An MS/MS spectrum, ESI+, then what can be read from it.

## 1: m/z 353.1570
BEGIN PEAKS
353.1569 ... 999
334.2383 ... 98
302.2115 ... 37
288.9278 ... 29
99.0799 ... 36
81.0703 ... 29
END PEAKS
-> Tentative composition C16H26NaO7+. This ion alone may not settle the call. It comes off at 4.3 min.

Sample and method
Source: Mus musculus
MS platform: Q Exactive
Preparation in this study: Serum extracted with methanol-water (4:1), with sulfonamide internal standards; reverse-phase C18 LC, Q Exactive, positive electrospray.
Health: healthy
Treatment: control (no sleep deprivation)
Material: serum
Method: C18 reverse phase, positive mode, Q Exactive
Strain: C57BL/6N
Extract: methanol-water (4:1)
Dataset: ONR Primary - plasma
